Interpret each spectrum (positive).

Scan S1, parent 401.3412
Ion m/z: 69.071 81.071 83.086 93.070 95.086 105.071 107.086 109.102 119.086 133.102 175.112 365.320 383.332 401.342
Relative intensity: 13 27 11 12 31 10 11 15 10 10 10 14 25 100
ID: [M+H]+ of C27H44O2; a weak lead is 7-Oxocholesterol, CC(C)CCCC(C)C1CCC2C3C(=O)C=C4CC(O)CCC4(C)C3CCC12C or something close to it. Class: Steroids and steroid derivatives. Retention 0.1 min.
Annotated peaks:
- 401.342 precursor
- 383.332 C27H43O+ (loss of H2O)
- 175.112 C12H15O+
- 133.102 C10H13+
- 119.086 C9H11+
- 109.102 C8H13+
- 107.086 C8H11+
- 105.071 C8H9+
- 95.086 C7H11+
- 93.070 C7H9+
- 83.086 C6H11+
- 81.071 C6H9+
- 69.071 C5H9+

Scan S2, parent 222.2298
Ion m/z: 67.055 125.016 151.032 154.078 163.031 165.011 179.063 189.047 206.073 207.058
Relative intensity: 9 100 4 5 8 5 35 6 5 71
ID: Tentative composition C16H29+. The selected precursor is its M+1 isotope peak. Retention 0.1 min.

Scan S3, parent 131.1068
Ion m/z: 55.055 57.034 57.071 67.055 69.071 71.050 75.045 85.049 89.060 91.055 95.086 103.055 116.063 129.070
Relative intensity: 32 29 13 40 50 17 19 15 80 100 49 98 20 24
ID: Likely formula C7H14O2 ([M+H]+, ion C7H15O2+). Retention 0.1 min.
Annotated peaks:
- 95.086 C7H11+ (loss of 2 H2O)
- 75.045 C3H7O2+ (loss of C4H8)
- 71.050 C4H7O+ (loss of C3H8O)
- 69.071 C5H9+ (loss of C2H6O2)
- 67.055 C5H7+ (loss of C2H8O2)
- 57.071 C4H9+ (loss of C3H6O2)
- 57.034 C3H5O+ (loss of C4H10O)
- 55.055 C4H7+ (loss of C3H8O2)
Ranked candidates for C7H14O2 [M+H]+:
- Heptanoate, CCCCCCC(=O)O 0.45
- other 0.55

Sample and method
Sample origin: Mus musculus
MS platform: Q Exactive Plus
Run details: material: lung tissue; latitude and longitude as deposited: 35.19 N, 97.44 W; health: healthy; extract: methanol-water then dichloromethane-methanol; treatment: uninfected control; method: C8 reverse phase, positive polarity, ddMS2, Q Exactive Plus
Data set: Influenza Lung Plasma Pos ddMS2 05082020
